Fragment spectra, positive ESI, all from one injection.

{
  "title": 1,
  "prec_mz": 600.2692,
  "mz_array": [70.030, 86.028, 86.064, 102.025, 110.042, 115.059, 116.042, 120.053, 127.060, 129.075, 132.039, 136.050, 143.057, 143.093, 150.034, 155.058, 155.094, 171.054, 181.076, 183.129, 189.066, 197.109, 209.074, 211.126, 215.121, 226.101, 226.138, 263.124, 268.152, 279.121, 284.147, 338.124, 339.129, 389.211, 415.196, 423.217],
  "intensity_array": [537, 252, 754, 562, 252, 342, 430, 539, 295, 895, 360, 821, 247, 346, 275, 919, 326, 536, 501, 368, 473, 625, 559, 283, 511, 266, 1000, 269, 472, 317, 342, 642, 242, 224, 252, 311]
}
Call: By mass alone: 143.093 C5H11N4O+. RT = 3.0 min

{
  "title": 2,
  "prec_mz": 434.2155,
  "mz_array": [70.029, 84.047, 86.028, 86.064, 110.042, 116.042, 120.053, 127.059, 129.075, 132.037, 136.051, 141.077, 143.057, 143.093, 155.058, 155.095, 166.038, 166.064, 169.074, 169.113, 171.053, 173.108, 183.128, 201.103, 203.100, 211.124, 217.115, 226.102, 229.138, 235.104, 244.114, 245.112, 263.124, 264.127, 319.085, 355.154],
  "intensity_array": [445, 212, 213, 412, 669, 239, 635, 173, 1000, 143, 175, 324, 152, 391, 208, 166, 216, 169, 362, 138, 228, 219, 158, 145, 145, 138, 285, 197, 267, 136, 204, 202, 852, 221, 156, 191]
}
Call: By mass alone: 173.108 C11H13N2+, 143.093 C5H11N4O+, 141.077 C5H9N4O+. RT = 2.8 min

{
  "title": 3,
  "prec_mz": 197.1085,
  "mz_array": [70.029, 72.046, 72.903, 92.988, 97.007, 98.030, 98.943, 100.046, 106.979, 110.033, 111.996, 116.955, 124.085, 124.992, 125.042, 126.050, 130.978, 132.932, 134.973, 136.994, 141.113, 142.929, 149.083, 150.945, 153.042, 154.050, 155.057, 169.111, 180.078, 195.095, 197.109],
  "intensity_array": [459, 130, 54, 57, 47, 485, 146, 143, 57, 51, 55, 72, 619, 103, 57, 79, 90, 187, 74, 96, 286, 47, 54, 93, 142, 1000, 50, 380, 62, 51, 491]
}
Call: Unknown. RT = 3.3 min

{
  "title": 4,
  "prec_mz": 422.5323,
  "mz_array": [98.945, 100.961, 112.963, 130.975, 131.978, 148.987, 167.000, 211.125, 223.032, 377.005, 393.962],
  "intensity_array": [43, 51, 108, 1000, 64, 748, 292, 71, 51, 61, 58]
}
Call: Reads as inorganic or metal-containing ion. RT = 3.9 min

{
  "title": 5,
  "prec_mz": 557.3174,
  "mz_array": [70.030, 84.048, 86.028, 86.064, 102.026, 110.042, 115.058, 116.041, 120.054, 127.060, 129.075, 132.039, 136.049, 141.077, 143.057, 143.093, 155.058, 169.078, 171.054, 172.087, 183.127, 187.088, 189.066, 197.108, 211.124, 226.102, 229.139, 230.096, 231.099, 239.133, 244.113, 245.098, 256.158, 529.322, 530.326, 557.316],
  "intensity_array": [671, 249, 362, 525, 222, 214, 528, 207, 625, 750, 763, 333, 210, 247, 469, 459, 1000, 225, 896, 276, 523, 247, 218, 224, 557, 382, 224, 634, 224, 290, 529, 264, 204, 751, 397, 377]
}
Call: Losses from the precursor: CO to 529.322. By mass alone: 141.077 C5H9N4O+. RT = 2.8 min

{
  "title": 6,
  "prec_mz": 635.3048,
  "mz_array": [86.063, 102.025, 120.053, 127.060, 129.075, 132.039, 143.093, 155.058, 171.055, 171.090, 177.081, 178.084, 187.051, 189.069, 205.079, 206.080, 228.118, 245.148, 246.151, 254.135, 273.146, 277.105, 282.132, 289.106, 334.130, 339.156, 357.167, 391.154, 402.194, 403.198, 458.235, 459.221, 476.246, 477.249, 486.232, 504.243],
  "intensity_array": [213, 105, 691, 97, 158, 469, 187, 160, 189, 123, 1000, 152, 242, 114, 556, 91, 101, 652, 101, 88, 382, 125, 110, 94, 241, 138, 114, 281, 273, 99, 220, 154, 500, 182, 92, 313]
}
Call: By mass alone: 143.093 C5H11N4O+. RT = 2.9 min

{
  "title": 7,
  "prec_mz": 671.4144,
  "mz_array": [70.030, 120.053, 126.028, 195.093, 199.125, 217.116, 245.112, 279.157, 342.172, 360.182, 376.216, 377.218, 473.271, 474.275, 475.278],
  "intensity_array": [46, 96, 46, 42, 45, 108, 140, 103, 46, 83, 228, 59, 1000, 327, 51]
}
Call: Ion formula probably C35H55N6O7+. The call may need more than this one scan. RT = 3.4 min.
Peak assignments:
70.030 C3H4NO+
245.112 C10H17N2O5+
279.157 C12H19N6O2+
342.172 C21H20N5+
360.182 C21H22N5O+
376.216 C24H28N2O2+•
473.271 C20H37N6O7+

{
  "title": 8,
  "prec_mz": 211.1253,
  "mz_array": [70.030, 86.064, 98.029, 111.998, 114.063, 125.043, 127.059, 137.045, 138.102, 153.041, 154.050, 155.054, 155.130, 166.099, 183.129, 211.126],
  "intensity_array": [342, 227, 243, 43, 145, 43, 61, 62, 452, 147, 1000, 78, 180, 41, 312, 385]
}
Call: Not annotated. RT = 2.6 min

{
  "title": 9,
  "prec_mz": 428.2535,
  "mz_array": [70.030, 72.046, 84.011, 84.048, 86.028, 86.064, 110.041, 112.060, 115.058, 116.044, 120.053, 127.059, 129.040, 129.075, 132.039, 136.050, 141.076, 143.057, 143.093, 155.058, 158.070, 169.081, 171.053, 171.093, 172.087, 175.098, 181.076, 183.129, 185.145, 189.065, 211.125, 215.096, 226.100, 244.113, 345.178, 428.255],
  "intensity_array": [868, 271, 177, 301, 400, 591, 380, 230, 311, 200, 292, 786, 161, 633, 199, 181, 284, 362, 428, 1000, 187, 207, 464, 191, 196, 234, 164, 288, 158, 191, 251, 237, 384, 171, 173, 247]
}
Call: By mass alone: 172.087 C10H10N3+, 143.093 C5H11N4O+. RT = 2.5 min

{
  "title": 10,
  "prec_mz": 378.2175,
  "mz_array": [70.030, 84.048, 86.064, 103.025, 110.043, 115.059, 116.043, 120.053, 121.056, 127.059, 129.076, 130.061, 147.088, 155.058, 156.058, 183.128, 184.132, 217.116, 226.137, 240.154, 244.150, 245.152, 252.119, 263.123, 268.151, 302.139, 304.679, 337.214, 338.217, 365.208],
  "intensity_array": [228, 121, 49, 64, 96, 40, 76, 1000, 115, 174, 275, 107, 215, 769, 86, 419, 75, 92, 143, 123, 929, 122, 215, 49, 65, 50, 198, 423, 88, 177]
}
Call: No confident match or formula. RT = 2.8 min

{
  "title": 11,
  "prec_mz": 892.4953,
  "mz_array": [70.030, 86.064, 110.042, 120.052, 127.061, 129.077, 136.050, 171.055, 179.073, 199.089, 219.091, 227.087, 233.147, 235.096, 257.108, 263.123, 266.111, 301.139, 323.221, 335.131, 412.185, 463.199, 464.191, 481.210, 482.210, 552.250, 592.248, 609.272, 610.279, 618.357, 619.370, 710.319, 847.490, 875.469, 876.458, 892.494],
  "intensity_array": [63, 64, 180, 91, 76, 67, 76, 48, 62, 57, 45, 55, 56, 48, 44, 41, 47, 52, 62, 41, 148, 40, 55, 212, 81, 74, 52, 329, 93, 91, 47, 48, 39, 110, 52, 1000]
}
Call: Losses from the precursor: NH3 to 875.469. RT = 3.9 min

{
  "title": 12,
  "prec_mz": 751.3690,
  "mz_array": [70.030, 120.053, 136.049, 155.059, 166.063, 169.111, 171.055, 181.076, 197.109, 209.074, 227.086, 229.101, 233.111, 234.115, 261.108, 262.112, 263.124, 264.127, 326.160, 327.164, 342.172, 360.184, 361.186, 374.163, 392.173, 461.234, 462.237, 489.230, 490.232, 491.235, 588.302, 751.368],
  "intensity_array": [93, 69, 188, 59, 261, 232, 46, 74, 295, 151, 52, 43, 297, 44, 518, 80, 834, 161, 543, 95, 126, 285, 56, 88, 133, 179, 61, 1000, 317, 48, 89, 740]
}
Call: Ion formula probably C38H51N6O10+. The call may need more than this one scan. RT = 3.1 min.
Peak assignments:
171.055 C10H7N2O+
181.076 C12H9N2+
227.086 C18H11+
229.101 C18H13+
263.124 C10H19N2O6+
326.160 C16H24NO6+
360.184 C23H24N2O2+•
461.234 C18H33N6O8+
489.230 C19H33N6O9+
588.302 C29H42N5O8+
751.368 precursor
Chance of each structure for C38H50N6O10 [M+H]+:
CC(C)C(NC(=O)C1CCCN1C(=O)C(N)Cc1ccc(O)cc1)C(=O)NC(CCC(=O)O)C(=O)N1CCCC1C(=O)NC(Cc1ccccc1)C(=O)O 0.42
not listed 0.58

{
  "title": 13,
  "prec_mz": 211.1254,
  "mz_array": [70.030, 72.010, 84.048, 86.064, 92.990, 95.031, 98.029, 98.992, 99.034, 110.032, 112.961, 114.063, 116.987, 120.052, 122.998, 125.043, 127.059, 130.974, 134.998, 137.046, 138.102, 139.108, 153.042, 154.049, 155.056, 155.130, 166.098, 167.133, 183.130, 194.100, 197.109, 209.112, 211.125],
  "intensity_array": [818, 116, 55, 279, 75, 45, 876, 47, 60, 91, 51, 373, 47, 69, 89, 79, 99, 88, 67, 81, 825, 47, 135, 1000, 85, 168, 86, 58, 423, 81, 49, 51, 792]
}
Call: Losses from the precursor: CO to 183.130. RT = 3.5 min

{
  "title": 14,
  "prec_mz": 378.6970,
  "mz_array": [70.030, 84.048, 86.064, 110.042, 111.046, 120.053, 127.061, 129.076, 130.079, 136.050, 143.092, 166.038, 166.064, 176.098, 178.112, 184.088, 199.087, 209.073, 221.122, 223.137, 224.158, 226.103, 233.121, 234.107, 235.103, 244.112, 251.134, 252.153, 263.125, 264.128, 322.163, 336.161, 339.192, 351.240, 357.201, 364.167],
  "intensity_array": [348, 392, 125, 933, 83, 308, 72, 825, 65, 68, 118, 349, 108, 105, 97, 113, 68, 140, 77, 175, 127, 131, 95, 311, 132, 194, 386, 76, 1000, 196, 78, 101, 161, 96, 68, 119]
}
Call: By mass alone: 143.092 C5H11N4O+. RT = 2.7 min

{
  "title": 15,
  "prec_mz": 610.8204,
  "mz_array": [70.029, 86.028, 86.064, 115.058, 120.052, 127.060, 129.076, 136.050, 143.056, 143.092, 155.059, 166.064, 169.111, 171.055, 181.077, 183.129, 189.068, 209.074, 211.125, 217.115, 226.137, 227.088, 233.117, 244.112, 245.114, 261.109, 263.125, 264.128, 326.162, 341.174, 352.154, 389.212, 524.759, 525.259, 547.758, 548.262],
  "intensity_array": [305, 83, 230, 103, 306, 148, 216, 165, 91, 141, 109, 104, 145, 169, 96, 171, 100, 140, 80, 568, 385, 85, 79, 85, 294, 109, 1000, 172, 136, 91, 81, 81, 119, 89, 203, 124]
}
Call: By mass alone: 136.050 C6H6N3O+, 70.029 C3H4NO+. RT = 3.2 min

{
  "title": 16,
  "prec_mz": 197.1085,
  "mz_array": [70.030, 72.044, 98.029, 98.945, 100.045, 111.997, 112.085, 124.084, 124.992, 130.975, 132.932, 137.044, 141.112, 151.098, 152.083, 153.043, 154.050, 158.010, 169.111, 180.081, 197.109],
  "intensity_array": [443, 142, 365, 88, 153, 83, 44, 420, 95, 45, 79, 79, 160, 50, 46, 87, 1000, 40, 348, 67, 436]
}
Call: Not annotated. RT = 3.7 min

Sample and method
Species named by the depositors: Skin microbe isolates
Instrument: impact HD
Material: culture extract of skin isolate
Medium: TSB
Extract: SPE HLB, 100% MeOH elution
Setting: human skin isolate
Project: Human Skin Microbiome Isolates
Accession: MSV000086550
